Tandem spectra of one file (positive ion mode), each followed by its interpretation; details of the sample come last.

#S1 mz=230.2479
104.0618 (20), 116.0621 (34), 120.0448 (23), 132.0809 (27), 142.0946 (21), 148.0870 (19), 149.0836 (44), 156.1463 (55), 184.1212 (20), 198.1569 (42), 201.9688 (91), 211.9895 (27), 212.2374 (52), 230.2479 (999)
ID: The ion is C14H32NO+. This scan alone may not settle the call. Retention time: 9.6 min.

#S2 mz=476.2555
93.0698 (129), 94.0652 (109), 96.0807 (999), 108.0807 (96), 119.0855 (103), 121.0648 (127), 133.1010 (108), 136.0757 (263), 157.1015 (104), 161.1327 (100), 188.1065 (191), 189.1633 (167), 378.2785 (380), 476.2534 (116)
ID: Losses from the precursor: H3PO4 to 378.2785. Low-mass fragments fit 161.1327 C12H17+, 157.1015 C12H13+, 136.0757 C8H10NO+, 133.1010 C10H13+, 121.0648 C8H9O+, 119.0855 C9H11+, 108.0807 C7H10N+, 96.0807 C6H10N+, 94.0652 C6H8N+, 93.0698 C7H9+. Commonly read as 136.0757 (tyrosine immonium), though other structures fit. Tentative formulas, best first: C26H39NO5P+ (100% of fragment height). Retention time: 9.6 min.

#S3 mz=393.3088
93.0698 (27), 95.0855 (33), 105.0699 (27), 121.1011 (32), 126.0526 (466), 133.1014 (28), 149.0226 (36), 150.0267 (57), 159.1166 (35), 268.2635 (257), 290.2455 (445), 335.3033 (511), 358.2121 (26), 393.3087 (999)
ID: [M+Na]+ of C21H42N2O3; probably Myristamidopropyl betaine, CCCCCCCCCCCCCC(=O)NCCC[N+](C)(C)CC(=O)[O-] or a near isomer. Class: Carboxylic acids and derivatives. Confidence 0.71. Retention time: 9.6 min.
Peak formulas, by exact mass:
  393.3087 = C21H42N2NaO3+ (precursor)
  335.3033 = C19H40N2NaO+
  290.2455 = C17H33NNaO+
  268.2635 = C17H34NO+
  159.1166 = C12H15+
  133.1014 = C10H13+
  126.0526 = C4H9NNaO2+
  121.1011 = C9H13+
  105.0699 = C8H9+
  95.0855 = C7H11+
  93.0698 = C7H9+
Structure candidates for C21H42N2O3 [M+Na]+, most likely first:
  71% Myristamidopropyl betaine, CCCCCCCCCCCCCC(=O)NCCC[N+](C)(C)CC(=O)[O-]
  29% other

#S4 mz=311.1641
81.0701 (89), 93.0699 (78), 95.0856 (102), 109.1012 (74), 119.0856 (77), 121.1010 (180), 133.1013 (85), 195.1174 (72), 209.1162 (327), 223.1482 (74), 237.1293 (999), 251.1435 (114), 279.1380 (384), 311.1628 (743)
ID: The ion is C20H23O3+. Retention time: 9.7 min.

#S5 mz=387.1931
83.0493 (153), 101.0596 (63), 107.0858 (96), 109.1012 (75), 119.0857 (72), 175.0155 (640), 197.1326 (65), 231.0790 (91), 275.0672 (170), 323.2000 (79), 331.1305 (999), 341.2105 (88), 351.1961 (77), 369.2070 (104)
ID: Losses from the precursor: C4H8 to 331.1305. Low-mass fragments fit 119.0857 C9H11+, 109.1012 C8H13+, 107.0858 C8H11+, 101.0596 C5H9O2+, 83.0493 C5H7O+. Tentative formulas, best first: C24H28NaO3+ (87% of fragment height). Retention time: 9.6 min.

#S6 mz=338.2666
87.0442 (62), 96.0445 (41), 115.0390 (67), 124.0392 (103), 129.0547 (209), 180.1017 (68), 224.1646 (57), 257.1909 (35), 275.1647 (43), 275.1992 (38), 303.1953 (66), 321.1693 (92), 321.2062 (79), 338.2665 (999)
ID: The ion is C18H37NNaO3+. Another ion of the same compound would help confirm this. Retention time: 9.6 min.

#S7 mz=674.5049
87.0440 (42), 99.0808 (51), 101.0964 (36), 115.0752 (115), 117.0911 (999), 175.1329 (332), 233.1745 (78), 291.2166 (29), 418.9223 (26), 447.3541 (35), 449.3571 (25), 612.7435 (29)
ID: [M+NH4]+ of C33H68O12, probably PPG (11), CC(O)COC(C)COC(C)COC(C)COC(C)COC(C)COC(C)COC(C)COC(C)COC(C)COC(C)CO. Class: Organooxygen compounds. Confidence 0.71. Retention time: 9.6 min.
Peak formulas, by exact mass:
  233.1745 = C12H25O4+
  175.1329 = C9H19O3+
  117.0911 = C6H13O2+
  115.0752 = C6H11O2+
  99.0808 = C6H11O+
  87.0440 = C4H7O2+
Structure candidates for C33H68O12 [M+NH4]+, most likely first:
  71% PPG (11), CC(O)COC(C)COC(C)COC(C)COC(C)COC(C)COC(C)COC(C)COC(C)COC(C)COC(C)CO
  29% other

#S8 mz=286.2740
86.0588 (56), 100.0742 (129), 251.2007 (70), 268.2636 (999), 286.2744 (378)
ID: The ion is C17H36NO2+. This scan alone may not settle the call. Confidence 0.98. Retention time: 9.6 min.
Peak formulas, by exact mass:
  286.2744 = C17H36NO2+ (precursor)
  268.2636 = C17H34NO+

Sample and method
Source given for the study: environmental samples
MS platform: Q Exactive
Material: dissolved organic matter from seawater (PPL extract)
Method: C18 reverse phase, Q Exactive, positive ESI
Extract: solid phase extraction (PPL), methanol
Title: Lab ETNP 2017 and 2018
Keywords: DOM, marine metabolomes
Repository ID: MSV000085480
